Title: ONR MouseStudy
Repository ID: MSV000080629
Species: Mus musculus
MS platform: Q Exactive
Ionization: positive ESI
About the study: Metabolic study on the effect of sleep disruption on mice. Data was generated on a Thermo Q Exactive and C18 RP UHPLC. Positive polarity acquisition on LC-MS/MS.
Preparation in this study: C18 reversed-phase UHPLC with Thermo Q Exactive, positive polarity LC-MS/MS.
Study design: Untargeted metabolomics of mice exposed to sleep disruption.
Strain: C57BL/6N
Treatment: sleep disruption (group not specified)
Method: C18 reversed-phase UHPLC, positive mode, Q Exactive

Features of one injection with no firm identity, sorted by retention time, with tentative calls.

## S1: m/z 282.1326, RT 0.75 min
56.965 (11) 69.034 (10) 87.044 (316) [C4H7O2+] 121.028 (106) [C7H5O2+] 127.039 (30) [C6H7O3+] 131.034 (16) 137.060 (21) 146.060 (29) [C9H8NO+] 164.070 (31) [C9H10NO2+] 178.086 (215) [C10H12NO2+] 179.090 (22) 185.012 (10) 196.097 (471) [C10H14NO3+ (loss of C4H6O2)] 197.048 (45) 197.100 (64) 215.058 (29) 241.038 (69) 259.048 (146) 260.051 (29) 265.070 (20) 277.059 (55) 282.133 (999) [precursor]
Assignment: Ion C14H20NO5+, likely [M+H]+ of C14H19NO5; structure open. Confidence 0.72.
Possible structures for C14H19NO5 [M+H]+ (probability): 0.52 Sanfetrinem, COC1CCCC2C1=C(C(=O)O)N1C(=O)C(C(C)O)C21; 0.08 COC1CCC2C(=C(C(=O)O)N3C(=O)C(C(C)O)C23)C1; 0.40 not listed

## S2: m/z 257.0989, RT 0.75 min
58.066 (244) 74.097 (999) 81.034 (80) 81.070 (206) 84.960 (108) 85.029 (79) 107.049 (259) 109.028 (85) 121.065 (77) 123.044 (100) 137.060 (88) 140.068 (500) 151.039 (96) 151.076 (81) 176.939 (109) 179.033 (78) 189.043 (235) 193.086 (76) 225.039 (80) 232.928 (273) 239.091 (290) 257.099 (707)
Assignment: Ion formula probably C10H18NaO6+. Another ion of the same compound would help confirm this. Much of the strong signal is not assigned to this ion.

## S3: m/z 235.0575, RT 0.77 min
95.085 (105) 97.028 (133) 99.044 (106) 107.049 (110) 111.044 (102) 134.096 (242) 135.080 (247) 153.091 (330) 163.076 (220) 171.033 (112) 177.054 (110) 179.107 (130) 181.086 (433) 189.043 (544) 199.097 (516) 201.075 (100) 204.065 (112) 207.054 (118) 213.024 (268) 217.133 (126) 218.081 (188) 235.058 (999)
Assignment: Composition C10H12NaO5+; not identified further. Another ion of the same compound would help confirm this.

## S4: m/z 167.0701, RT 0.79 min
55.018 (313) [C3H3O+] 55.055 (47) [C4H7+] 56.965 (49) 67.055 (45) [C5H7+] 79.054 (70) [C6H7+ (loss of C3H4O3)] 83.086 (210) [C6H11+ (loss of C3O3)] 84.960 (999) 93.070 (373) [C7H9+ (loss of C2H2O3)] 95.049 (45) [C6H7O+ (loss of C3H4O2)] 97.065 (99) [C6H9O+ (loss of C3H2O2)] 102.970 (192) 107.049 (93) [C7H7O+ (loss of C2H4O2)] 111.080 (570) [C7H11O+ (loss of C2O2)] 112.084 (45) 120.981 (76) 121.065 (141) [C8H9O+ (loss of CH2O2)] 124.087 (51) 125.060 (88) [C7H9O2+ (loss of C2H2O)] 139.075 (760) [C8H11O2+ (loss of CO)] 140.079 (82) 143.997 (56) 167.070 (287) [precursor]
Assignment: Composition C9H11O3+; not identified further. Confidence 1.00.

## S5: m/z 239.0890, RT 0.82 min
56.965 (27) 71.049 (28) [C4H7O+] 85.028 (32) [C4H5O2+] 89.060 (99) [C4H9O2+] 107.049 (75) [C7H7O+] 111.044 (88) [C6H7O2+] 121.064 (30) [C8H9O+] 133.086 (30) [C6H13O3+] 135.044 (46) [C8H7O2+] 139.075 (39) [C8H11O2+] 147.044 (90) [C9H7O2+ (loss of CH9NaO3)] 151.039 (28) [C8H7O3+ (loss of C2H9NaO2)] 157.086 (43) [C8H13O3+ (loss of C2H3NaO2)] 162.092 (37) 165.055 (28) [C9H9O3+ (loss of CH7NaO2)] 179.034 (27) 193.050 (82) 193.086 (31) 195.123 (29) 221.080 (41) [C10H14NaO4+ (loss of H2O)] 222.112 (38) 239.089 (999) [precursor]
Assignment: Ion formula probably C10H16NaO5+. Confidence 0.57.

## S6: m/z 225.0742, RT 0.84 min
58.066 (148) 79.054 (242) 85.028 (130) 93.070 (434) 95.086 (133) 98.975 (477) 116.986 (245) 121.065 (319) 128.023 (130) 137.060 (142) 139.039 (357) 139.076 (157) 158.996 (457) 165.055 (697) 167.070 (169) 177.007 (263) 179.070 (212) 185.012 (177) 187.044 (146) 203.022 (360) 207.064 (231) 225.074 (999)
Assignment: Precursor loses H2O to 207.064, CH2O2 to 179.070. By mass alone: 139.039 C7H7O3+, 95.086 C7H11+, 93.070 C7H9+, 85.028 C4H5O2+, 79.054 C6H7+, 58.066 C3H8N+. Formula: undetermined. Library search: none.

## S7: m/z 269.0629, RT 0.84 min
79.054 (38) 85.028 (36) 86.060 (43) 95.049 (34) 97.029 (36) 107.049 (999) [C7H7O+] 108.052 (87) 137.060 (55) 177.054 (22) 191.034 (45) [C10H7O4+ (loss of H7NaO3)] 197.042 (261) [C7H10NaO5+ (loss of C3H4O2)] 209.081 (35) 251.088 (65) 269.063 (260) [precursor]
Assignment: Ion C10H14NaO7+, likely [M+Na]+ of C10H14O7; structure open. Confidence 0.77.

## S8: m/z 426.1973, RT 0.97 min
81.070 (29) 109.065 (62) [C7H9O+] 123.080 (32) 133.065 (43) [C9H9O+] 137.060 (136) 139.076 (34) 140.068 (100) 151.075 (117) [C9H11O2+] 155.070 (482) [C8H11O3+] 156.074 (41) 161.060 (25) 169.086 (999) [C9H13O3+] 170.089 (102) 179.070 (84) [C10H11O3+] 183.101 (56) [C10H15O3+] 193.086 (28) 197.081 (183) [C10H13O4+] 211.097 (456) [C11H15O4+] 212.100 (64) 215.092 (35) 229.107 (338) [C11H17O5+] 230.111 (43)
Assignment: Ion C17H32NO11+, likely [M+NH4]+ of C17H28O11; structure open. Confidence 0.90.

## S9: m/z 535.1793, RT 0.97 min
140.068 (86) 175.037 (224) [C8H8NaO3+] 243.934 (42) 373.127 (53) 535.179 (999) [precursor]
Assignment: Ion C24H32NaO12+, likely [M+Na]+ of C24H32O12; structure open. Confidence 0.86.

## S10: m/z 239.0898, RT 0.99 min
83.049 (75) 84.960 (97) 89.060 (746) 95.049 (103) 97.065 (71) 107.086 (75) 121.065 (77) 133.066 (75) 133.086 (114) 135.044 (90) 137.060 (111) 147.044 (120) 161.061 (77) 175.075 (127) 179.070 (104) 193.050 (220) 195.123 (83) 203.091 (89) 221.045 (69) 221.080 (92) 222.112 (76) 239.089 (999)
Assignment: Precursor loses H2O to 221.080. By mass alone: 133.086 C6H13O3+, 107.086 C8H11+, 95.049 C6H7O+, 89.060 C4H9O2+, 83.049 C5H7O+. Possible markers: 133.086 (polyethylene glycol unit), 89.060 (polyethylene glycol unit). Candidate ion formulas, none certain: C6H16N4O4P+ (77% of fragment height). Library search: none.

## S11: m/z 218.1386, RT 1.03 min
69.034 (96) [C4H5O+] 84.960 (85) 85.029 (305) [C4H5O2+] 95.049 (425) [C6H7O+] 97.028 (255) [C5H5O2+] 97.065 (99) [C6H9O+] 99.044 (89) [C5H7O2+] 119.085 (163) [C9H11+ (loss of CH9NO4)] 123.044 (201) [C7H7O2+ (loss of C3H13NO2)] 135.080 (203) [C9H11O+ (loss of CH9NO3)] 137.060 (239) 137.096 (86) [C9H13O+ (loss of CH7NO3)] 141.091 (225) [C8H13O2+ (loss of C2H7NO2)] 153.091 (166) [C9H13O2+ (loss of CH7NO2)] 165.055 (999) 165.091 (345) [C10H13O2+ (loss of 2 H2O + NH3)] 172.953 (96) 181.086 (93) 183.065 (458) 183.102 (222) [C10H15O3+ (loss of H2O + NH3)] 194.943 (572) 200.128 (98) [C10H18NO3+ (loss of H2O)]
Assignment: Ion C10H20NO4+, likely [M+NH4]+ of C10H16O4; structure open. Confidence 0.92.

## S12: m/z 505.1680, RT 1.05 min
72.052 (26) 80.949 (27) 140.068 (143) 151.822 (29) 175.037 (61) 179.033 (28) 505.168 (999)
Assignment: Composition C23H30NaO11+; not identified further. Another ion of the same compound would help confirm this.

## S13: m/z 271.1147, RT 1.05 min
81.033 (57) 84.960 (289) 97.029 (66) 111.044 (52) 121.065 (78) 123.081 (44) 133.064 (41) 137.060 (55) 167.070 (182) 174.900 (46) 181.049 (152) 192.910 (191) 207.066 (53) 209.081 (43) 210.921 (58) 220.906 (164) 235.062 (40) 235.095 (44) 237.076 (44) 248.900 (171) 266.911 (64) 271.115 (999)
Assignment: Reads as inorganic or metal-containing ion. This scan alone may not settle the call. Confidence 0.78.

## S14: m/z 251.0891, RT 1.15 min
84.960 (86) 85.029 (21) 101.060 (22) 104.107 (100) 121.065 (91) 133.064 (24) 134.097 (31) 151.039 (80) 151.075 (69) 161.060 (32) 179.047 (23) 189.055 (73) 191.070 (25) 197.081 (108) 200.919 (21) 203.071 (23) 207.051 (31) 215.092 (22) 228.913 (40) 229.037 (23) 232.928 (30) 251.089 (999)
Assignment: By mass alone: 104.107 C5H14NO+, 85.029 C4H5O2+. Possible markers: 104.107 (choline). Formula: undetermined. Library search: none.

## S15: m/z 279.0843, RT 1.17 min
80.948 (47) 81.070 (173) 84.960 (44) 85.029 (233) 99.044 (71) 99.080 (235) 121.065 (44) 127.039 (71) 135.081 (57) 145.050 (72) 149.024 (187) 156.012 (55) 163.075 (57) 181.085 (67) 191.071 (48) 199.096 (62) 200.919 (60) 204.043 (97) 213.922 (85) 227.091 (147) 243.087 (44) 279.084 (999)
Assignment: By mass alone: 135.081 C9H11O+, 127.039 C6H7O3+, 85.029 C4H5O2+, 81.070 C6H9+. Formula: undetermined. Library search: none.
